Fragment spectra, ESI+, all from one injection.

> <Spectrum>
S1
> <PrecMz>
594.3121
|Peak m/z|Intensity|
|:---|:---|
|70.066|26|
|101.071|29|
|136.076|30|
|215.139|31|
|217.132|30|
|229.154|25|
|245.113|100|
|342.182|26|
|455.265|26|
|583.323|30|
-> Low-mass fragments fit 101.071 C4H9N2O+, 70.066 C4H8N+. Often a marker: 70.066 (proline immonium); isomers are possible. Formula: undetermined. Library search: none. It comes off at 3.4 min.

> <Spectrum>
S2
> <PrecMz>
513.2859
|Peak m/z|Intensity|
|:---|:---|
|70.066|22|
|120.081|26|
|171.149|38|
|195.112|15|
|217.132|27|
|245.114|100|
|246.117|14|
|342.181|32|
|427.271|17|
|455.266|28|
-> Low-mass fragments fit 120.081 C8H10N+, 70.066 C4H8N+. Often a marker: 120.081 (phenylalanine immonium), 70.066 (proline immonium); isomers are possible. Formula: undetermined. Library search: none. It comes off at 3.4 min.

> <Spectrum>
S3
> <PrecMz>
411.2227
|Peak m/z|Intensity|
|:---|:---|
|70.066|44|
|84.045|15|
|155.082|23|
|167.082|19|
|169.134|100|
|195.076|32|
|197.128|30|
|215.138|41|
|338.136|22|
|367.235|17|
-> Precursor loses CO2 to 367.235. Low-mass fragments fit 84.045 C4H6NO+, 70.066 C4H8N+. Often a marker: 84.045 (glutamate or glutamine fragment), 70.066 (proline immonium); isomers are possible. Tentative formulas, best first: C19H31N4O6+, score 0.11. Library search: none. It comes off at 3.4 min.

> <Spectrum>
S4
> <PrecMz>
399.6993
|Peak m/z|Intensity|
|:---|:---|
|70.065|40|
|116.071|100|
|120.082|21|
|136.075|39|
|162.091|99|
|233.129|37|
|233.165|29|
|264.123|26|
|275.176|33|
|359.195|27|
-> Low-mass fragments fit 116.071 C5H10NO2+, 70.065 C4H8N+. Often a marker: 70.065 (proline immonium); isomers are possible. Formula: undetermined. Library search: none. It comes off at 4.0 min.

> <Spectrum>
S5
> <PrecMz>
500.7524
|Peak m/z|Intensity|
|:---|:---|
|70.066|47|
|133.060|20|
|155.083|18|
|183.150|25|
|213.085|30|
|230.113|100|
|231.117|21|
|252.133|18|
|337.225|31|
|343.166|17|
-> Low-mass fragments fit 70.066 C4H8N+. Often a marker: 70.066 (proline immonium); isomers are possible. Formula: undetermined. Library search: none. It comes off at 3.5 min.

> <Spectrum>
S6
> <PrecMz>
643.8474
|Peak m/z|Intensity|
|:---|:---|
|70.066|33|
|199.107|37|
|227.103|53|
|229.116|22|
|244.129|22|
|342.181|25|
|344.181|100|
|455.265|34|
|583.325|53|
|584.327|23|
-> Low-mass fragments fit 70.066 C4H8N+. Often a marker: 70.066 (proline immonium); isomers are possible. Formula: undetermined. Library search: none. It comes off at 3.6 min.

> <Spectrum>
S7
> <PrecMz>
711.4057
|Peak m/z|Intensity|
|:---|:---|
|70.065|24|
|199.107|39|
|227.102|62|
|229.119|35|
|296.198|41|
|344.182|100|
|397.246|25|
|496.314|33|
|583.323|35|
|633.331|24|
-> Low-mass fragments fit 70.065 C4H8N+. Often a marker: 70.065 (proline immonium); isomers are possible. Formula: undetermined. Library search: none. It comes off at 4.0 min.

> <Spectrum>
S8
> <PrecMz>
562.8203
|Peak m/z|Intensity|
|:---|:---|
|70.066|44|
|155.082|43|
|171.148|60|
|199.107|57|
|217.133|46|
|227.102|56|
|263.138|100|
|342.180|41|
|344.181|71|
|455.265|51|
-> Low-mass fragments fit 70.066 C4H8N+. Often a marker: 70.066 (proline immonium); isomers are possible. Formula: undetermined. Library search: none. It comes off at 3.4 min.

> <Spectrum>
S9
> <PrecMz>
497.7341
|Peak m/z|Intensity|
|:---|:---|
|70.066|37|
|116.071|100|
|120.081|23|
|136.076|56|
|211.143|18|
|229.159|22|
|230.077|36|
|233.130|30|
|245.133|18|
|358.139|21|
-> Low-mass fragments fit 120.081 C8H10N+, 116.071 C5H10NO2+, 70.066 C4H8N+. Often a marker: 120.081 (phenylalanine immonium), 70.066 (proline immonium); isomers are possible. Formula: undetermined. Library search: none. It comes off at 3.6 min.

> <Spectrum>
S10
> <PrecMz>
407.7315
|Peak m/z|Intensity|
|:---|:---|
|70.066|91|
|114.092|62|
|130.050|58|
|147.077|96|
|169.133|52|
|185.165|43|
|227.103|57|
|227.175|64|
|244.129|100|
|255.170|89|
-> Low-mass fragments fit 130.050 C5H8NO3+, 114.092 C6H12NO+, 70.066 C4H8N+. Often a marker: 70.066 (proline immonium); isomers are possible. Formula: undetermined. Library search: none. It comes off at 3.3 min.

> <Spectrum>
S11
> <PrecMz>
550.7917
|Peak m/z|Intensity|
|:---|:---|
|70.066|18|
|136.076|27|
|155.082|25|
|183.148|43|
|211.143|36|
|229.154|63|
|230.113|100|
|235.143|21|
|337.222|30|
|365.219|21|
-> Low-mass fragments fit 70.066 C4H8N+. Often a marker: 70.066 (proline immonium); isomers are possible. Formula: undetermined. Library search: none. It comes off at 3.4 min.

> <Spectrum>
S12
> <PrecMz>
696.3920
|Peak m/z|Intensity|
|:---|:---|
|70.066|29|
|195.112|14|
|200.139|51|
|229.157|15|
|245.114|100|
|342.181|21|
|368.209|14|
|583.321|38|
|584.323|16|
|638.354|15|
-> Low-mass fragments fit 70.066 C4H8N+. Often a marker: 70.066 (proline immonium); isomers are possible. Formula: undetermined. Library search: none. It comes off at 4.1 min.

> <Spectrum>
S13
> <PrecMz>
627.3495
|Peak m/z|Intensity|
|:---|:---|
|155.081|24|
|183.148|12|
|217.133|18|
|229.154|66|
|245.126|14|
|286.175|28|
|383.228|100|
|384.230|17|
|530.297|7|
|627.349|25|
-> Likely Isoleucine, L-prolyl-phenylalanyl-prolylglycyl-prolyl-, CCC(C)C(NC(=O)C1CCCN1C(=O)CNC(=O)C1CCCN1C(=O)C(Cc1ccccc1)NC(=O)C1CCCN1)C(=O)O or a close isomer (C32H46N6O7, [M+H]+). Estimated probability 0.70. It comes off at 3.1 min.
Annotated peaks: m/z 155.081 C7H11N2O2+; m/z 217.133 C13H17N2O+; m/z 229.154 C11H21N2O3+; m/z 286.175 C13H24N3O4+; m/z 530.297 C27H40N5O6+ (loss of C5H7NO); m/z 627.349 precursor
Structure candidates for C32H46N6O7 [M+H]+, most likely first: Isoleucine, L-prolyl-phenylalanyl-prolylglycyl-prolyl-, CCC(C)C(NC(=O)C1CCCN1C(=O)CNC(=O)C1CCCN1C(=O)C(Cc1ccccc1)NC(=O)C1CCCN1)C(=O)O, p=0.70; CC(C)CC(NC(=O)C1CCCN1C(=O)CNC(=O)C1CCCN1C(=O)C(Cc1ccccc1)NC(=O)C1CCCN1)C(=O)O (in silico), p=0.03; none of these, p=0.27

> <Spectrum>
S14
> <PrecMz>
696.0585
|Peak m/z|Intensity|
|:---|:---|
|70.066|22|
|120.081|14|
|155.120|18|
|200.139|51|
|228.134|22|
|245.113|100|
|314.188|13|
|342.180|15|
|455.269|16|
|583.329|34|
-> Low-mass fragments fit 120.081 C8H10N+, 70.066 C4H8N+. Often a marker: 70.066 (proline immonium); isomers are possible. Formula: undetermined. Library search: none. It comes off at 4.1 min.

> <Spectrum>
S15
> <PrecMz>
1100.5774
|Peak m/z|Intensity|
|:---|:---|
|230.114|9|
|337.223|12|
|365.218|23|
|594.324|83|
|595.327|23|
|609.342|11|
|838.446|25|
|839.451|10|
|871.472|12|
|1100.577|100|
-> Ion formula C55H78N11O13+; adduct and structure open. It comes off at 3.5 min.

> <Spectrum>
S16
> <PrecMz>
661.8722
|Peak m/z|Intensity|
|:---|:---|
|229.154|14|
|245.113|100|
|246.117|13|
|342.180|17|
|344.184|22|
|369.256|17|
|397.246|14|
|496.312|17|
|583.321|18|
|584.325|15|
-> Formula: undetermined. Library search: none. It comes off at 3.8 min.

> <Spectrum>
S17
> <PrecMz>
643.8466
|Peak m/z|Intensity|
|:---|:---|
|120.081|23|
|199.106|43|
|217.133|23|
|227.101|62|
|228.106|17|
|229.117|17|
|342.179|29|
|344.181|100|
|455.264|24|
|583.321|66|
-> Low-mass fragments fit 120.081 C8H10N+. Often a marker: 120.081 (phenylalanine immonium); isomers are possible. Formula: undetermined. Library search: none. It comes off at 4.1 min.

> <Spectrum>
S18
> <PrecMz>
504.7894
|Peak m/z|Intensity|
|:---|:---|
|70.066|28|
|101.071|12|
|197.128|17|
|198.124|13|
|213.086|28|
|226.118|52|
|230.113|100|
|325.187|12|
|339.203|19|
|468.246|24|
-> Low-mass fragments fit 101.071 C4H9N2O+, 70.066 C4H8N+. Often a marker: 70.066 (proline immonium); isomers are possible. Formula: undetermined. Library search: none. It comes off at 3.2 min.

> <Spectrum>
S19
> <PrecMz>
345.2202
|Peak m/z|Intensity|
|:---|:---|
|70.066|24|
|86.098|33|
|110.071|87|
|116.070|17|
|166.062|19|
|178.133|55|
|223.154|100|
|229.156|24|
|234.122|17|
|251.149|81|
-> Probably not a sample metabolite as such: magnesium adduct ion, MgC13H34N2O5Na+. Estimated probability 0.51. It comes off at 3.6 min.

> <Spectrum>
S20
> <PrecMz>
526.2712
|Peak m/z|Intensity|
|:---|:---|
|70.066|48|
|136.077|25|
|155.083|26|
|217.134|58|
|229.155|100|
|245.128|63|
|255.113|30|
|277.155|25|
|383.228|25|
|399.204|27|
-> Low-mass fragments fit 70.066 C4H8N+. Often a marker: 70.066 (proline immonium); isomers are possible. Formula: undetermined. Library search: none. It comes off at 4.0 min.

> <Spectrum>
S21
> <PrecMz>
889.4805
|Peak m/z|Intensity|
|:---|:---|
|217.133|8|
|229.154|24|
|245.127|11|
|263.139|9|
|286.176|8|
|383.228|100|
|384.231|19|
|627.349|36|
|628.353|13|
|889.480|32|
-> [M+H]+ of C46H64N8O10; a weak lead is CCC(C)C(NC(=O)C1CCCN1C(=O)CNC(=O)C1CCCN1C(=O)C(Cc1ccccc1)NC(=O)C1CCCN1C(=O)C(Cc1ccc(O)cc1)NC(=O)C(N)C(C)C)C(=O)O or something close to it. Estimated probability 0.51. It comes off at 3.7 min.
Annotated peaks: m/z 217.133 C13H17N2O+; m/z 229.154 C11H21N2O3+; m/z 263.139 C14H19N2O3+; m/z 889.480 precursor
Structure candidates for C46H64N8O10 [M+H]+, most likely first: CCC(C)C(NC(=O)C1CCCN1C(=O)CNC(=O)C1CCCN1C(=O)C(Cc1ccccc1)NC(=O)C1CCCN1C(=O)C(Cc1ccc(O)cc1)NC(=O)C(N)C(C)C)C(=O)O, p=0.38; none of these, p=0.62

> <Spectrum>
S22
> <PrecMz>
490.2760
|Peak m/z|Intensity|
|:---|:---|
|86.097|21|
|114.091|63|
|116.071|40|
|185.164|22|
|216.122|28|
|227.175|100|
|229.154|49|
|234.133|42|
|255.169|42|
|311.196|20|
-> Ion C22H40N3O9+, likely [M+H]+ of C22H39N3O9; structure open. Estimated probability 0.77. It comes off at 3.2 min.
Annotated peaks: m/z 86.097 C5H12N+; m/z 114.091 C6H12NO+; m/z 116.071 C5H10NO2+; m/z 185.164 C10H21N2O+; m/z 216.122 C10H18NO4+; m/z 227.175 C12H23N2O2+; m/z 229.154 C11H21N2O3+; m/z 234.133 C10H20NO5+; m/z 255.169 C13H23N2O3+; m/z 311.196 C16H27N2O4+
Structure candidates for C22H39N3O9 [M+H]+, most likely first: CC(C)CC(NC(=O)C(NCC(=O)C(O)C(O)C(O)CO)C(C)C)C(=O)N1CCCC1C(=O)O (in silico), p=0.07; CCC(C)C(NC(=O)C(NCC(=O)C(O)C(O)C(O)CO)C(C)C)C(=O)N1CCCC1C(=O)O (in silico), p=0.04; none of these, p=0.89

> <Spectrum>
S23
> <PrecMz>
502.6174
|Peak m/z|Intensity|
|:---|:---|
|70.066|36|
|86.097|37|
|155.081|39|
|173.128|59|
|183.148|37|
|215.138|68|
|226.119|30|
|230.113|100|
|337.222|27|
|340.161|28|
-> Low-mass fragments fit 86.097 C5H12N+, 70.066 C4H8N+. Often a marker: 70.066 (proline immonium); isomers are possible. Formula: undetermined. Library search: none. It comes off at 3.4 min.

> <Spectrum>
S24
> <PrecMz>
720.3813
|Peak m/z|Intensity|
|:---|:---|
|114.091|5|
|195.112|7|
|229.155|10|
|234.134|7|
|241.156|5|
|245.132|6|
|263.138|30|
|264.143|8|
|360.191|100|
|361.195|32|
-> Tentative composition C35H54N5O11+. Estimated probability 0.53. It comes off at 3.7 min.
Annotated peaks: m/z 114.091 C6H12NO+; m/z 195.112 C10H15N2O2+; m/z 229.155 C11H21N2O3+; m/z 241.156 C12H21N2O3+; m/z 245.132 C19H17+; m/z 263.138 C14H19N2O3+; m/z 360.191 C19H26N3O4+

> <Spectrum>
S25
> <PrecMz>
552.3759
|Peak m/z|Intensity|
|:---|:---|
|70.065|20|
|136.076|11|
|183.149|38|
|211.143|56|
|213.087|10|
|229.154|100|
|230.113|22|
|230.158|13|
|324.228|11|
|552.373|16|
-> Ion C28H50N5O6+, likely [M+H]+ of C28H49N5O6; structure open. Estimated probability 0.89. It comes off at 3.6 min.
Annotated peaks: m/z 70.065 C4H8N+; m/z 136.076 C8H10NO+; m/z 183.149 C10H19N2O+; m/z 211.143 C11H19N2O2+; m/z 213.087 C9H13N2O4+; m/z 229.154 C11H21N2O3+; m/z 230.113 C9H16N3O4+; m/z 324.228 C17H30N3O3+; m/z 552.373 precursor
Structure candidates for C28H49N5O6 [M+H]+, most likely first: CC(C)CC(N)C(=O)N1CCCC1C(=O)NC(CC(C)C)C(=O)N1CCCC1C(=O)NC(CC(C)C)C(=O)O, p=0.11; CCC(C)C(N)C(=O)N1CCCC1C(=O)NC(C(=O)N1CCCC1C(=O)NC(C(=O)O)C(C)CC)C(C)CC (in silico), p=0.04; none of these, p=0.85

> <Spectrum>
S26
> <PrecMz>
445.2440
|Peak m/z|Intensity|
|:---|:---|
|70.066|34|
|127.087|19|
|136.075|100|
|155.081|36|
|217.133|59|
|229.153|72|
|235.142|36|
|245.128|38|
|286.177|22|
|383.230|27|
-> Low-mass fragments fit 70.066 C4H8N+. Often a marker: 70.066 (proline immonium); isomers are possible. Tentative formulas, best first: C23H33N4O5+, score 0.13. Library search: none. It comes off at 3.5 min.

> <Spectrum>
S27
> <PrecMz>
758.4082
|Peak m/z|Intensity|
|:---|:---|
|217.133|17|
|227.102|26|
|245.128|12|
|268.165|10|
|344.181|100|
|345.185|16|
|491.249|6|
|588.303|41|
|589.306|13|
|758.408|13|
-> Ion C37H56N7O10+, likely [M+H]+ of C37H55N7O10; structure open. Estimated probability 0.88. It comes off at 3.2 min.
Annotated peaks: m/z 217.133 C13H17N2O+; m/z 245.128 C14H17N2O2+; m/z 268.165 C13H22N3O3+; m/z 758.408 precursor
Structure candidates for C37H55N7O10 [M+H]+, most likely first: CC(NC(=O)C(N)C(C)C)C(=O)N1CCCC1C(=O)NC(Cc1ccccc1)C(=O)N1CCCC1C(=O)NC(CCC(=O)O)C(=O)NC(C(=O)O)C(C)C (in silico), p=0.22; none of these, p=0.78

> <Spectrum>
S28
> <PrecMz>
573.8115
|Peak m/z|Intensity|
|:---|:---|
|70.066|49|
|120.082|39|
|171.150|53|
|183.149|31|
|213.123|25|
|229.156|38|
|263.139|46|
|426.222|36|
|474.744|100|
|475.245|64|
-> Low-mass fragments fit 120.082 C8H10N+, 70.066 C4H8N+. Often a marker: 120.082 (phenylalanine immonium), 70.066 (proline immonium); isomers are possible. Formula: undetermined. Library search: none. It comes off at 3.6 min.

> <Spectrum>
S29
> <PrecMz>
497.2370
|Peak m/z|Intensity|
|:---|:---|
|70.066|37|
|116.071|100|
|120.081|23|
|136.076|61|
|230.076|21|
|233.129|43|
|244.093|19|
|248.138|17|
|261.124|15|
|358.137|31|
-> Low-mass fragments fit 120.081 C8H10N+, 116.071 C5H10NO2+, 70.066 C4H8N+. Often a marker: 120.081 (phenylalanine immonium), 70.066 (proline immonium); isomers are possible. Formula: undetermined. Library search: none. It comes off at 3.5 min.

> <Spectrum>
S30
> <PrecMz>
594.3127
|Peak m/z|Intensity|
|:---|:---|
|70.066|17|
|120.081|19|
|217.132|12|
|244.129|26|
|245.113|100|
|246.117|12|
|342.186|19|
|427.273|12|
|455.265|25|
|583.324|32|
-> Low-mass fragments fit 120.081 C8H10N+. Often a marker: 120.081 (phenylalanine immonium); isomers are possible. Formula: undetermined. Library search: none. It comes off at 3.8 min.

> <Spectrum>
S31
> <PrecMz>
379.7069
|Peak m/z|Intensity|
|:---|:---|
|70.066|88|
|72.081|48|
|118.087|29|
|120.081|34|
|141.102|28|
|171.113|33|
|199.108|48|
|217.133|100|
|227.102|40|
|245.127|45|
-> Low-mass fragments fit 120.081 C8H10N+, 118.087 C5H12NO2+, 72.081 C4H10N+, 70.066 C4H8N+. Often a marker: 120.081 (phenylalanine immonium), 70.066 (proline immonium); isomers are possible. Formula: undetermined. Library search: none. It comes off at 3.1 min.

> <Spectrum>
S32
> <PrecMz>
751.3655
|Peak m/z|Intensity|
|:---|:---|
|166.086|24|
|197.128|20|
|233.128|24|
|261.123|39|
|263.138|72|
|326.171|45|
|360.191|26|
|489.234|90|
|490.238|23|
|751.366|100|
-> Likely CC(C)C(NC(=O)C1CCCN1C(=O)C(N)Cc1ccc(O)cc1)C(=O)NC(CCC(=O)O)C(=O)N1CCCC1C(=O)NC(Cc1ccccc1)C(=O)O or a close isomer (C38H50N6O10, [M+H]+). Estimated probability 0.77. It comes off at 3.2 min.
Annotated peaks: m/z 166.086 C9H12NO2+; m/z 197.128 C10H17N2O2+; m/z 233.128 C13H17N2O2+; m/z 261.123 C14H17N2O3+; m/z 263.138 C14H19N2O3+; m/z 326.171 C15H24N3O5+; m/z 751.366 precursor
Structure candidates for C38H50N6O10 [M+H]+, most likely first: CC(C)C(NC(=O)C1CCCN1C(=O)C(N)Cc1ccc(O)cc1)C(=O)NC(CCC(=O)O)C(=O)N1CCCC1C(=O)NC(Cc1ccccc1)C(=O)O, p=0.77; none of these, p=0.23

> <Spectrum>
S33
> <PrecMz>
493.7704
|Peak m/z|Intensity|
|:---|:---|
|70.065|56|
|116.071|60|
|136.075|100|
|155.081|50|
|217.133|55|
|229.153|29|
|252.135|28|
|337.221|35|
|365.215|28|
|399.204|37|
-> Low-mass fragments fit 116.071 C5H10NO2+, 70.065 C4H8N+. Often a marker: 70.065 (proline immonium); isomers are possible. Formula: undetermined. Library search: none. It comes off at 3.7 min.

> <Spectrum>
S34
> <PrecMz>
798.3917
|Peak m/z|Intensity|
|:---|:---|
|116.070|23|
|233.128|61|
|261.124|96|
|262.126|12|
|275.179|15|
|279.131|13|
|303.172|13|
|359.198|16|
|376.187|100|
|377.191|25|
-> Ion C40H56N5O12+, likely [M+H]+ of C40H55N5O12; structure open. Estimated probability 0.84. It comes off at 3.9 min.
Annotated peaks: m/z 116.070 C5H10NO2+; m/z 233.128 C13H17N2O2+; m/z 261.124 C14H17N2O3+; m/z 275.179 C21H23+; m/z 376.187 C19H26N3O5+
Structure candidates for C40H55N5O12 [M+H]+, most likely first: CC(C)CC(NC(=O)C(Cc1ccccc1)NCC(=O)C(O)C(O)C(O)CO)C(=O)N1CCCC1C(=O)NC(Cc1ccc(O)cc1)C(=O)N1CCCC1C(=O)O (in silico), p=0.11; none of these, p=0.89

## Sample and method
MS platform: impact
Preparation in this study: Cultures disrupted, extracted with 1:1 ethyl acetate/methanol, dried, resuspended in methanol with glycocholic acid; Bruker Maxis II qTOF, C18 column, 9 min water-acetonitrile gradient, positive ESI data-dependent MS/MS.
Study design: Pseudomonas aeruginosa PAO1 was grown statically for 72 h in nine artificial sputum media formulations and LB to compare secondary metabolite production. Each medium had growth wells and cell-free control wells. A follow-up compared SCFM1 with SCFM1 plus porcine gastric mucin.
Setting: static 24-well plate, 37 C
Medium: LB
Run type: medium control
Time: 72 h
Title: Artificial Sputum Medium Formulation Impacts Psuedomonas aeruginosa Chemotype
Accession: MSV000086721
